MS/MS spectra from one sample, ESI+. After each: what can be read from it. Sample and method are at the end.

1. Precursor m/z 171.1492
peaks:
- [55.0548, 0.04, "C4H7+"]
- [72.0448, 0.63, "C3H6NO+ loss of C6H13N"]
- [80.9440, 0.03]
- [83.0857, 0.14, "C6H11+ loss of C3H8N2O"]
- [89.0711, 1.00, "C3H9N2O+ loss of C6H10"]
- [90.0742, 0.02]
- [95.9158, 0.02]
- [97.0913, 0.03]
- [98.9614, 0.03]
- [116.9720, 0.55]
- [121.9569, 0.12]
- [122.9647, 0.03]
- [130.9660, 0.04]
- [139.9880, 0.13]
- [148.9619, 0.09]
- [148.9772, 0.13]
- [171.1494, 1.00, "C9H19N2O+ (precursor)"]
Call: Tentatively 3-Cyclohexyl-1,1-dimethylurea, CN(C)C(=O)NC1CCCCC1 (C9H18N2O, [M+H]+). Retention time: 8.4 min.
Structure candidates for C9H18N2O [M+H]+, most likely first: 3-Cyclohexyl-1,1-dimethylurea, CN(C)C(=O)NC1CCCCC1 0.57 | other 0.43

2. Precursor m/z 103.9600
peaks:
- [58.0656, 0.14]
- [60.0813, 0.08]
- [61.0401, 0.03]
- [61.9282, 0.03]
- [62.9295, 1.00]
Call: Reads as inorganic or metal-containing ion. Retention time: 8.4 min.

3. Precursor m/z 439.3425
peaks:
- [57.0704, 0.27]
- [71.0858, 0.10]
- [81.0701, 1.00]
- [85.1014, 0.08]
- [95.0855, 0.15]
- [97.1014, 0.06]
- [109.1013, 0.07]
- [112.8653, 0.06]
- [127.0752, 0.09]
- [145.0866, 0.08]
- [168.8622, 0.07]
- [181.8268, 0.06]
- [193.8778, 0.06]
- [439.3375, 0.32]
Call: Tentative formulas, best first: C26H47O5+ (79% of fragment height); C27H43N4O+ (66% of fragment height). The first would be C26H46O5 as [M+H]+. Under C26H47O5+: fragments: 145.0866 C7H13O3+, 127.0752 C7H11O2+, 109.1013 C8H13+, 97.1014 C7H13+, 95.0855 C7H11+, 85.1014 C6H13+, 81.0701 C6H9+, 71.0858 C5H11+, 57.0704 C4H9+. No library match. Retention time: 8.6 min.

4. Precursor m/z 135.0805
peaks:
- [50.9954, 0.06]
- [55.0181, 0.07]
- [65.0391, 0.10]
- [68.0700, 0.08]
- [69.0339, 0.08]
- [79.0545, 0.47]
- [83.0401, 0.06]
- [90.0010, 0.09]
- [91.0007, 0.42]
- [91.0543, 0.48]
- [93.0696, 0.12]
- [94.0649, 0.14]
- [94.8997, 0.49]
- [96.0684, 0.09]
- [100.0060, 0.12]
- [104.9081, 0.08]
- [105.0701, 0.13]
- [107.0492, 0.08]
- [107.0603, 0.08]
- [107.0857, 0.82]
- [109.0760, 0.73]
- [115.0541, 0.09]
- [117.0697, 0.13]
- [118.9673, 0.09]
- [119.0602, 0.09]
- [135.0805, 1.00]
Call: Composition C9H11O+; not identified further. Retention time: 8.5 min.

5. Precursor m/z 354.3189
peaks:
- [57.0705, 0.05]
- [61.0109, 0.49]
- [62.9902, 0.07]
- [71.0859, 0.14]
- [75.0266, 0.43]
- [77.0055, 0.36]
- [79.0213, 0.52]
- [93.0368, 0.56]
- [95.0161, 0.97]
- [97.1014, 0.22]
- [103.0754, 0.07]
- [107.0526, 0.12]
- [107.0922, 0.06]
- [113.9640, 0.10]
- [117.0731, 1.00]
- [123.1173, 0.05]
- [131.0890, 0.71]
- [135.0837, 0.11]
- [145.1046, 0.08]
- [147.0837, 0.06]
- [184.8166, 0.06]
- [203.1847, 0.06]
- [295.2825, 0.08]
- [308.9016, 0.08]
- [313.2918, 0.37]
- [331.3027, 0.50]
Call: Small ions: 123.1173 C9H15+, 103.0754 C5H11O2+, 97.1014 C7H13+, 71.0859 C5H11+. Formula: undetermined. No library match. Retention time: 8.4 min.

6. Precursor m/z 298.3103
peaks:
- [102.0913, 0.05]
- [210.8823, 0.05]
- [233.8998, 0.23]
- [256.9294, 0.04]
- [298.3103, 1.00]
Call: Tentative composition C19H40NO+. Retention time: 8.6 min.

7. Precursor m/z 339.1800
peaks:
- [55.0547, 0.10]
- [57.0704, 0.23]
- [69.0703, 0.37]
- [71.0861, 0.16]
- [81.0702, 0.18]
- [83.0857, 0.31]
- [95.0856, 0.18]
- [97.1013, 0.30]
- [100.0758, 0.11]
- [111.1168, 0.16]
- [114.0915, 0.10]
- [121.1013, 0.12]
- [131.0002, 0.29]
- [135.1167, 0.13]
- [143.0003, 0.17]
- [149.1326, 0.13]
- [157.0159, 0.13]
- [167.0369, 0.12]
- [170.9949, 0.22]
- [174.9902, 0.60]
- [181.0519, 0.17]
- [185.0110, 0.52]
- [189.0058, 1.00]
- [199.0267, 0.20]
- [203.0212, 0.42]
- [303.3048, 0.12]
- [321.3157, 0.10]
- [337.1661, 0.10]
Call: Small ions: 149.1326 C11H17+, 135.1167 C10H15+, 121.1013 C9H13+, 114.0915 C6H12NO+, 111.1168 C8H15+, 100.0758 C5H10NO+, 97.1013 C7H13+, 95.0856 C7H11+, 83.0857 C6H11+, 81.0702 C6H9+, 71.0861 C5H11+, 69.0703 C5H9+, 57.0704 C4H9+, 55.0547 C4H7+. Formula: undetermined. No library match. Retention time: 8.3 min.

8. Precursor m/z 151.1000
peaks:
- [68.0498, 0.08, "C4H6N+ loss of C3H5N3"]
- [69.0451, 0.37, "C3H5N2+ loss of C4H6N2"]
- [69.9098, 0.05]
- [83.0606, 0.32, "C4H7N2+ loss of C3H4N2"]
- [87.0042, 0.09]
- [88.0043, 1.00]
- [93.0448, 0.11, "C5H5N2+ loss of C2H6N2"]
- [95.0856, 0.22]
- [97.0096, 0.36]
- [109.0763, 0.56, "C6H9N2+ loss of CH2N2"]
- [110.0601, 0.11]
- [110.0715, 0.55, "C5H8N3+ loss of C2H3N"]
- [110.0837, 0.24]
- [111.0202, 0.15]
- [111.0665, 0.11, "C4H7N4+ loss of C3H4"]
- [115.9644, 0.11]
- [123.0918, 0.25]
- [124.0874, 0.07, "C6H10N3+ loss of HCN"]
- [134.0706, 0.52, "C7H8N3+ loss of NH3"]
- [146.9749, 0.26]
- [151.0981, 0.79, "C7H11N4+ (precursor)"]
Call: Tentative composition C7H11N4+. Retention time: 8.4 min.

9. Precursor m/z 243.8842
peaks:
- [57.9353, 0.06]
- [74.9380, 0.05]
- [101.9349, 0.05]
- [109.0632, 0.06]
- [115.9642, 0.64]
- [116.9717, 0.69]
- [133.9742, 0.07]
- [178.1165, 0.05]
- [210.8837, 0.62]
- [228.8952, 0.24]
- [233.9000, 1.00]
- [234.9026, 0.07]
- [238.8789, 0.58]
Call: Reads as inorganic or metal-containing ion. Retention time: 8.5 min.

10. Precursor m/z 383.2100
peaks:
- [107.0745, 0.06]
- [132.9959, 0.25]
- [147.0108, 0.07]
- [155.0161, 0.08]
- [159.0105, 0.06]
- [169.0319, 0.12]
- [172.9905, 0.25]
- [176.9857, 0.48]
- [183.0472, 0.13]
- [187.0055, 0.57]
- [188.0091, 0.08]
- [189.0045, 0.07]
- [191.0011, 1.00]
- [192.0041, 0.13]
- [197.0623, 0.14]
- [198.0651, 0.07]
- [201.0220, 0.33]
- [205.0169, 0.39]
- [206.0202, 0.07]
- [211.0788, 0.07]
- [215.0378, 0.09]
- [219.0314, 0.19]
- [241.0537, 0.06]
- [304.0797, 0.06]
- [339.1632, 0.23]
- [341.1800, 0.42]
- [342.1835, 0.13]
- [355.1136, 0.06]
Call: Tentative formulas, best first: C17H35O7S+ (60% of fragment height). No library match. Retention time: 8.3 min.

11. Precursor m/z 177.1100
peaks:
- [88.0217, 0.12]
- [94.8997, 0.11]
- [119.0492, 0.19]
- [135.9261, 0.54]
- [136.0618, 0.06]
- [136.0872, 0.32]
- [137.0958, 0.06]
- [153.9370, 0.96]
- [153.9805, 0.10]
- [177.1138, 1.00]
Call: Formula: undetermined. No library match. Retention time: 8.6 min.

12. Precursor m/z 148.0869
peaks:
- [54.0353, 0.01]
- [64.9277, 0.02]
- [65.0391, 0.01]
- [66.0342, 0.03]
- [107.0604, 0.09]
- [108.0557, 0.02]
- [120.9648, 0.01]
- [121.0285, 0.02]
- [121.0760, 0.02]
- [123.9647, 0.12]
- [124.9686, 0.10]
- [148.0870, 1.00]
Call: Tentative composition C8H10N3+. Retention time: 8.5 min.

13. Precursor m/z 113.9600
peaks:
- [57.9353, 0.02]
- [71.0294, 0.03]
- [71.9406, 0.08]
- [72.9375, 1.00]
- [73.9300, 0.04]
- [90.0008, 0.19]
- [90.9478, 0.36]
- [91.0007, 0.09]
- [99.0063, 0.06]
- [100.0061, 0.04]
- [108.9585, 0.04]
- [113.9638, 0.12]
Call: Reads as inorganic or metal-containing ion. Retention time: 8.4 min.

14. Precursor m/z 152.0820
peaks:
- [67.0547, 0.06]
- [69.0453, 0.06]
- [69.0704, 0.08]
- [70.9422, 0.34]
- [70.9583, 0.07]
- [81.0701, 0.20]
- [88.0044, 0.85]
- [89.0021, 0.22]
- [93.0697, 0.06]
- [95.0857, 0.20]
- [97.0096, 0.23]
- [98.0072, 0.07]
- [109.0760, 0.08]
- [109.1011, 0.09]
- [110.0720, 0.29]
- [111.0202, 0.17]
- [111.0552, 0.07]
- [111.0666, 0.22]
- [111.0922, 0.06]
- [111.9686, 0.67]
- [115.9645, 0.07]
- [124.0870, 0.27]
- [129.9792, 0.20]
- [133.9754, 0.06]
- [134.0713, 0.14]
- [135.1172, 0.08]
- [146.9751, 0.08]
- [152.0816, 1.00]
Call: Tentative composition C7H10N3O+. Retention time: 8.3 min.

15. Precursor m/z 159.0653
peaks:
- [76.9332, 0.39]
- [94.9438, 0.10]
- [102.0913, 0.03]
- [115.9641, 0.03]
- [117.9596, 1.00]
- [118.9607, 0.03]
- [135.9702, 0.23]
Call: Reads as inorganic or metal-containing ion. Retention time: 8.3 min.

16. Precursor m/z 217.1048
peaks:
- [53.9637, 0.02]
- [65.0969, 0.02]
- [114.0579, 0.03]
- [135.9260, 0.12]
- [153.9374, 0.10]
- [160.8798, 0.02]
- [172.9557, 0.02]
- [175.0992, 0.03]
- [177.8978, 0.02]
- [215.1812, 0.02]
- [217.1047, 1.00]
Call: Reads as inorganic or metal-containing ion. This scan alone may not settle the call. Retention time: 8.4 min.

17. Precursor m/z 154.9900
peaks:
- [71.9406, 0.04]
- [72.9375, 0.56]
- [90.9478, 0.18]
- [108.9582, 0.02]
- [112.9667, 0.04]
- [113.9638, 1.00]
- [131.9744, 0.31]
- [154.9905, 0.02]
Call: Reads as inorganic or metal-containing ion. Retention time: 8.4 min.

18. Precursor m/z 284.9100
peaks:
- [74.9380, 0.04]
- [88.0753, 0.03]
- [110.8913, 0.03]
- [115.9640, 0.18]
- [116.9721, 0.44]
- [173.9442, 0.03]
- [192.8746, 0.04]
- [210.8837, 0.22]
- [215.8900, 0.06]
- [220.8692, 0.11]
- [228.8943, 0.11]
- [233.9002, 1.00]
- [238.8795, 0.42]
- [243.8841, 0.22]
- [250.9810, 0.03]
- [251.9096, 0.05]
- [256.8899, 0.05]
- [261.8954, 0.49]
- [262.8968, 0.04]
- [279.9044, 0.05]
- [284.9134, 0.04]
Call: Reads as inorganic or metal-containing ion. Retention time: 8.6 min.

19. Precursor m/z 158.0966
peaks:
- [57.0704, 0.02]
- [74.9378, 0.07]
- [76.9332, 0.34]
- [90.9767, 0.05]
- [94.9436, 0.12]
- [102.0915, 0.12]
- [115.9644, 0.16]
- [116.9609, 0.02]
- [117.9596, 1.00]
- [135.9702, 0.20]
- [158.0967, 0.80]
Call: Reads as inorganic or metal-containing ion. Retention time: 8.6 min.

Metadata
Organism: Mus musculus
Instrument: Q Exactive
Preparation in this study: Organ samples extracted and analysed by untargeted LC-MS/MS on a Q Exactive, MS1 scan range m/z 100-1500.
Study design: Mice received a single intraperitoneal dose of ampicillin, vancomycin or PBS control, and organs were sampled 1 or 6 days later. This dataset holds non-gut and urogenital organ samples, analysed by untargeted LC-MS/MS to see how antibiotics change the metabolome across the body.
Sex: female
Study: ABX 3D Mouse Plates 22-28
Tags: 3DMouse
Repository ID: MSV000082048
